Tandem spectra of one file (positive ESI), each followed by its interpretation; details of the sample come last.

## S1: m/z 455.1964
334.1074:100[C20H16NO4+ loss of C8H11N] 319.0839:40[C19H13NO4+•] 318.0755:10[C19H12NO4+ loss of C9H15N] 304.0604:8[C18H10NO4+ loss of C10H17N] 290.0812:8[C18H12NO3+ loss of C10H15NO] 302.0800:3
Call: Likely formula C28H26N2O4 ([M+H]+, ion C28H27N2O4+). Energy setting: 27.5.
Ranked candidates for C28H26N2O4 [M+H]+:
- 0.13 COc1ccc2c3c(n(CCN(C)Cc4ccccc4)c(=O)c2c1OC)-c1ccccc1C3=O (in silico)
- 0.05 COc1ccc2c(c1)c(C=C1Oc3c(ccc(O)c3CN(C)Cc3ccccc3)C1=O)cn2C
- 0.82 not listed

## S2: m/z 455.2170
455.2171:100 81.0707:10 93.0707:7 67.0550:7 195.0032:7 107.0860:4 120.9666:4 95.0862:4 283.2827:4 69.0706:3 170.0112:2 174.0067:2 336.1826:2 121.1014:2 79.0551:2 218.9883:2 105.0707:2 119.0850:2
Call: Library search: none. No confident formula. Low-mass fragments fit 121.1014 C9H13+, 119.0850 C9H11+, 107.0860 C8H11+, 95.0862 C7H11+, 69.0706 C5H9+. Energy setting: 27.5.

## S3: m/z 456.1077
456.1075:100[precursor] 320.0919:9[C19H14NO4+ loss of C7H4O3] 292.0967:6[C18H14NO3+ loss of C8H4O4] 318.0759:5[C19H12NO4+ loss of C7H6O3] 137.0236:2[C7H5O3+] 428.1112:2 290.0823:2[C18H12NO3+ loss of C8H6O4] 438.1013:1 319.0826:1 426.0946:1 410.1020:1[C25H16NO5+ loss of CH2O2] 398.0992:1 413.0835:1
Call: Ion formula probably C26H18NO7+. Energy setting: 27.5.

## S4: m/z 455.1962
455.1968:100[precursor] 280.1333:65[C18H18NO2+ loss of C10H9NO2] 320.0918:37[C19H14NO4+ loss of C9H13N] 315.1591:13 176.0706:9[C10H10NO2+] 224.0708:4[C14H10NO2+] 215.1072:3[C14H15O2+] 255.1386:3[C17H19O2+] 398.1265:3 318.0763:3[C19H12NO4+ loss of C9H15N] 153.1275:3[C10H17O+] 213.0917:2 269.1550:2 81.0705:1 267.1254:1
Call: Ion formula probably C28H27N2O4+. Energy setting: 27.5.

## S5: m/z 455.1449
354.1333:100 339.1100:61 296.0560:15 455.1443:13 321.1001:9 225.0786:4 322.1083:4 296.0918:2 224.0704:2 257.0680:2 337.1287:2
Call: Likely iron adduct ion: FeC16H33NO10+. Energy setting: 27.5.

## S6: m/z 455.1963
334.1071:100[C20H16NO4+ loss of C8H11N] 319.0837:39[C19H13NO4+•] 318.0760:10[C19H12NO4+ loss of C9H15N] 290.0816:8[C18H12NO3+ loss of C10H15NO] 304.0602:8[C18H10NO4+ loss of C10H17N] 302.0816:2
Call: Likely formula C28H26N2O4 ([M+H]+, ion C28H27N2O4+). Energy setting: 27.5.
Ranked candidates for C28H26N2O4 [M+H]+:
- 0.13 COc1ccc2c3c(n(CCN(C)Cc4ccccc4)c(=O)c2c1OC)-c1ccccc1C3=O (in silico)
- 0.05 COc1ccc2c(c1)c(C=C1Oc3c(ccc(O)c3CN(C)Cc3ccccc3)C1=O)cn2C
- 0.82 not listed

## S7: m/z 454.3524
454.3528:100[precursor] 83.0863:55[C6H11+] 95.0861:51[C7H11+] 81.0706:49[C6H9+] 280.2634:43[C18H34NO+ loss of C8H14O4] 109.1016:36[C8H13+] 69.0707:35[C5H9+] 263.2370:27[C18H31O+ loss of C8H17NO4] 67.0551:26[C5H7+] 97.1018:22[C7H13+] 55.0552:22[C4H7+] 133.1015:19[C10H13+] 245.2267:17[C18H29+] 93.0705:16[C7H9+] 57.0709:14[C4H9+] 123.1173:13[C9H15+] 121.1014:12[C9H13+] 111.0808:12[C7H11O+]
Call: Likely formula C26H47NO5 ([M+H]+, ion C26H48NO5+). Likely class: Fatty Acyls. Energy setting: 27.5.

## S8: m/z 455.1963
334.1071:100[C20H16NO4+ loss of C8H11N] 319.0837:39[C19H13NO4+•] 318.0760:10[C19H12NO4+ loss of C9H15N] 290.0816:8[C18H12NO3+ loss of C10H15NO] 304.0602:8[C18H10NO4+ loss of C10H17N] 302.0816:2
Call: Likely formula C28H26N2O4 ([M+H]+, ion C28H27N2O4+). Energy setting: 27.5.
Ranked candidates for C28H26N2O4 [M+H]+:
- 0.13 COc1ccc2c3c(n(CCN(C)Cc4ccccc4)c(=O)c2c1OC)-c1ccccc1C3=O (in silico)
- 0.05 COc1ccc2c(c1)c(C=C1Oc3c(ccc(O)c3CN(C)Cc3ccccc3)C1=O)cn2C
- 0.82 not listed

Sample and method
Source given for the study: Coptis chinensis
Mass spectrometer: Q Exactive
Title: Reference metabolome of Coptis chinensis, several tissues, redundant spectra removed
